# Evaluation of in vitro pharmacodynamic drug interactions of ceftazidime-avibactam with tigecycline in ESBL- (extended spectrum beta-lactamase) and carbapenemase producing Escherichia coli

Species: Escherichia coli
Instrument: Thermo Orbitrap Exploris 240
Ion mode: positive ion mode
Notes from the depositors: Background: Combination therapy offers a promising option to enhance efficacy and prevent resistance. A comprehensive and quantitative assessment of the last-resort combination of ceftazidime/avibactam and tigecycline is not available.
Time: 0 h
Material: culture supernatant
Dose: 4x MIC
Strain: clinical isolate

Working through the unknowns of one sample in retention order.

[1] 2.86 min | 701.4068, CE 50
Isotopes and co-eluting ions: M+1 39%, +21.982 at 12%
231.172 = 22 "C14H21N3+•"
148.061 = 26 "C5H10NO4+"
121.024 = 14 "C2H5N2O4+"
86.096 = 100 "C5H12N+"
Assignment: Tentative composition C32H57N6O11+.

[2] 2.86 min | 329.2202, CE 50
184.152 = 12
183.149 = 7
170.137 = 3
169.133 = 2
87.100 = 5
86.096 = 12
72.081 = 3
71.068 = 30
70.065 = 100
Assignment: Low-mass fragments fit 86.096 C5H12N+, 70.065 C4H8N+. Often a marker: 70.065 (proline immonium); isomers are possible. The spectrum may be mixed.

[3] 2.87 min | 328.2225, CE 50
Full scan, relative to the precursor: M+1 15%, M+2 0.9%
183.149 = 14 "C10H19N2O+"
169.133 = 5 "C9H17N2O+"
86.096 = 13 "C5H12N+"
72.081 = 3
70.065 = 100 "C4H8N+"
Assignment: [M+H]+ of C16H29N3O4; a weak lead is CCC(C)C(NC(=O)C1CCCN1C(=O)C(N)C(C)C)C(=O)O or something close to it.
Ranked candidates for C16H29N3O4 [M+H]+: Ile-Pro-Val, CCC(C)C(N)C(=O)N1CCCC1C(=O)NC(C(=O)O)C(C)C 0.28; Leu-Pro-Val, CC(C)CC(N)C(=O)N1CCCC1C(=O)NC(C(=O)O)C(C)C 0.10; CCC(C)C(NC(=O)C1CCCN1C(=O)C(N)C(C)C)C(=O)O 0.03; other 0.59

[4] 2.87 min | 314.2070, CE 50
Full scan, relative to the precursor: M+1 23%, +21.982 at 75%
217.155 = 2
169.133 = 20 "C9H17N2O+"
86.096 = 2
72.081 = 12 "C4H10N+"
70.065 = 100 "C4H8N+"
Assignment: [M+H]+ of C15H27N3O4; a weak lead is Pro-Val-Val, CC(C)C(NC(=O)C(NC(=O)C1CCCN1)C(C)C)C(=O)O or something close to it.
Ranked candidates for C15H27N3O4 [M+H]+: Pro-Val-Val, CC(C)C(NC(=O)C(NC(=O)C1CCCN1)C(C)C)C(=O)O 0.67; other 0.33

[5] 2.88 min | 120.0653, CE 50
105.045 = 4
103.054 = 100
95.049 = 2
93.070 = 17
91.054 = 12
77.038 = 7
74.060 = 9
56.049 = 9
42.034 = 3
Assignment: Composition C4H10NO3+; not identified further. The spectrum may be mixed.

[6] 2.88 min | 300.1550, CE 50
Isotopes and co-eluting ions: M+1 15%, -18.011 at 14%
111.861 = 22
86.096 = 100 "C5H12N+"
84.044 = 75 "C4H6NO+"
72.081 = 38 "C4H10N+"
70.065 = 26 "C4H8N+"
Assignment: Tentative composition C13H22N3O5+.

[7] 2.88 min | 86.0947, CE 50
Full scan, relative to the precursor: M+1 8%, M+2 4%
86.096 = 100 "C5H12N+ (precursor)"
69.070 = 30 "C5H9+ (loss of NH3)"
58.065 = 2
57.057 = 8
44.049 = 77 "C2H6N+ (loss of C3H6)"
43.054 = 19 "C3H7+ (loss of C2H5N)"
42.034 = 3 "C2H4N+ (loss of C3H8)"
41.038 = 23 "C3H5+ (loss of C2H7N)"
Assignment: Ion C5H12N+, likely [M+H]+ of C5H11N; structure open.
Ranked candidates for C5H11N [M+H]+: Piperidine, C1CCNCC1 0.11; other 0.89

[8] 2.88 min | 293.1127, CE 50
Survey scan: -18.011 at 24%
136.076 = 100 "C8H10NO+"
133.879 = 23
107.049 = 37 "C7H7O+"
84.044 = 56 "C4H6NO+"
Assignment: Composition C14H17N2O5+; not identified further.
Ranked candidates for C14H18N2O6 [M+H-H2O]+: tyrosylglutamic acid, NC(Cc1ccc(O)cc1)C(=O)NC(CCC(=O)O)C(=O)O 0.30; alpha-Glutamyl-Tyrosine, NC(CCC(=O)O)C(=O)NC(Cc1ccc(O)cc1)C(=O)O 0.23; other 0.47
